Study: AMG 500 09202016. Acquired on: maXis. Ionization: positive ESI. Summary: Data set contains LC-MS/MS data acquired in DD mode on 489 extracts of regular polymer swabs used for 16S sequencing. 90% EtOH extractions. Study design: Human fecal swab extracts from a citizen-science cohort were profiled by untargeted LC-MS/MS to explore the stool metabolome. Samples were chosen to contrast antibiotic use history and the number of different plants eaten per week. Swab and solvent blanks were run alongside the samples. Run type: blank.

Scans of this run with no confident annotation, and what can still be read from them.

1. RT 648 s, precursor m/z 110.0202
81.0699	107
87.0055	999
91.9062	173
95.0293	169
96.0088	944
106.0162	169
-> Probably not a sample metabolite as such: magnesium adduct ion, MgC2H4N3O+. This scan alone may not settle the call.

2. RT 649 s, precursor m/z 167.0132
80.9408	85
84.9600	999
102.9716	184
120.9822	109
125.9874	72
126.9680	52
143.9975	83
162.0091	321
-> Reads as inorganic or metal-containing ion.

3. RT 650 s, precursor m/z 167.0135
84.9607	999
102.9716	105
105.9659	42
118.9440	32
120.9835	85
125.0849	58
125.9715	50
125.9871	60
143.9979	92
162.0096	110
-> Reads as inorganic or metal-containing ion.

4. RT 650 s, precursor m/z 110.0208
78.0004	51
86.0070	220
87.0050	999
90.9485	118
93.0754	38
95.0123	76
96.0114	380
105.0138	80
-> Probably not a sample metabolite as such: magnesium adduct ion, MgC2H4N3O+. This scan alone may not settle the call.

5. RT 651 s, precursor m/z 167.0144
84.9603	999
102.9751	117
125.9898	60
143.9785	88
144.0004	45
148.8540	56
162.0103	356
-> Probably not a sample metabolite as such: manganese adduct ion, MnC6H10NO+.

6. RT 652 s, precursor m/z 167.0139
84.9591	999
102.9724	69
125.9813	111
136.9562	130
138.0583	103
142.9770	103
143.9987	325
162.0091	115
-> Probably not a sample metabolite as such: manganese adduct ion, MnC6H10NO+.

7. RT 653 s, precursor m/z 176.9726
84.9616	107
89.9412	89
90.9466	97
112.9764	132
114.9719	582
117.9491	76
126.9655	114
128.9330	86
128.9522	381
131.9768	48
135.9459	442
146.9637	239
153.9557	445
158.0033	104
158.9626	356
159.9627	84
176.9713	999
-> Reads as inorganic or metal-containing ion.

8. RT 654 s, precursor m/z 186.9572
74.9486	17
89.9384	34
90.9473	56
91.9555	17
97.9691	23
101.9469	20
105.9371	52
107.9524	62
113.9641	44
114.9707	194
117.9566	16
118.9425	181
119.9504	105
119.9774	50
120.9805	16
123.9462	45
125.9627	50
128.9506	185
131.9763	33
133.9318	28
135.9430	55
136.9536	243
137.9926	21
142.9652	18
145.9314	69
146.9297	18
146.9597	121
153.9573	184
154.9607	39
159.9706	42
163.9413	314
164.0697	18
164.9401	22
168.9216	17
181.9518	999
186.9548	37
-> Reads as inorganic or metal-containing ion.

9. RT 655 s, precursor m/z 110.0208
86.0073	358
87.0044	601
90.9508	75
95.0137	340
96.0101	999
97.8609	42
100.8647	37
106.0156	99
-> Probably not a sample metabolite as such: magnesium adduct ion, MgC2H4N3O+. This scan alone may not settle the call.

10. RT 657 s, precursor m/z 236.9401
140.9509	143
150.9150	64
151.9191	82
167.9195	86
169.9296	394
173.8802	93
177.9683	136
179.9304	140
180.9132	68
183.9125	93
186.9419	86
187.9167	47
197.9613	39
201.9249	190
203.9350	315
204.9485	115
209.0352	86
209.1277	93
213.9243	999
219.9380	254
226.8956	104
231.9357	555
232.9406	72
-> Reads as inorganic or metal-containing ion.

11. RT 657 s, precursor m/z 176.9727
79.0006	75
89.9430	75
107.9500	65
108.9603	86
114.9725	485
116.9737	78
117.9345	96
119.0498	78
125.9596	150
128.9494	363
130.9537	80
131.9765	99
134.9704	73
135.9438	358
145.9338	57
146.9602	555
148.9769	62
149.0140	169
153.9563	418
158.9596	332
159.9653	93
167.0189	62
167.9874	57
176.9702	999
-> Reads as inorganic or metal-containing ion.

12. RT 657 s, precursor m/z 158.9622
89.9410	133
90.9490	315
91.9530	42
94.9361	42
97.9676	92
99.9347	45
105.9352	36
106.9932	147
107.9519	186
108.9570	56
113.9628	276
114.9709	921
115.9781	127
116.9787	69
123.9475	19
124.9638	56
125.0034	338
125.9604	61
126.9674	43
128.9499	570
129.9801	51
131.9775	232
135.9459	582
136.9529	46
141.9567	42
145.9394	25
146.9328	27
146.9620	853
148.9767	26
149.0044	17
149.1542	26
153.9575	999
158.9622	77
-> Reads as inorganic or metal-containing ion.

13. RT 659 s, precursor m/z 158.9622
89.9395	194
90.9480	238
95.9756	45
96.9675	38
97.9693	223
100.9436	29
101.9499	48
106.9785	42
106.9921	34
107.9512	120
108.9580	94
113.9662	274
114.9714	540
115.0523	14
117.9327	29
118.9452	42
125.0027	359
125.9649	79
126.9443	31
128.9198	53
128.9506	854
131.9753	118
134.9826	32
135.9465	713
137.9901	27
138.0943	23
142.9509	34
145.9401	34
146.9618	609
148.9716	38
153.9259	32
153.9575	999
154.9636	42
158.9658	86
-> Reads as inorganic or metal-containing ion.

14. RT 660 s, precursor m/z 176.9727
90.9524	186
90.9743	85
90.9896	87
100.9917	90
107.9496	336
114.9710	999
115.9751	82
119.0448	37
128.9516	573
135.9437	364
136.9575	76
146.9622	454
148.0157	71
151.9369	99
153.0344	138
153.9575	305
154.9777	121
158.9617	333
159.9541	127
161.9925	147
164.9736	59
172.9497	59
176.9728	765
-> Reads as inorganic or metal-containing ion.

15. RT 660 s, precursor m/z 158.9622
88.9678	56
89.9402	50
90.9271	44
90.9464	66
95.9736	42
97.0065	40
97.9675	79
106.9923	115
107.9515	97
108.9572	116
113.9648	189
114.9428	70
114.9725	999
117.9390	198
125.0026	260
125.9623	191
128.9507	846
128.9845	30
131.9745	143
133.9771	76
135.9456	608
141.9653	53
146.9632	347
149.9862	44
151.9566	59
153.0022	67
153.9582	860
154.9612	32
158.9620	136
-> Reads as inorganic or metal-containing ion.

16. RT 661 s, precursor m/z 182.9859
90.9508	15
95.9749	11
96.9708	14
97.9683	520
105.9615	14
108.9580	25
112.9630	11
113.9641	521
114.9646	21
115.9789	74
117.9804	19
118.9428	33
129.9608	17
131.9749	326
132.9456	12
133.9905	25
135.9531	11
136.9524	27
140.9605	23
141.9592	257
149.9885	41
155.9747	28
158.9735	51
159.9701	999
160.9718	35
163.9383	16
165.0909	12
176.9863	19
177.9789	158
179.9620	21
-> Reads as inorganic or metal-containing ion.
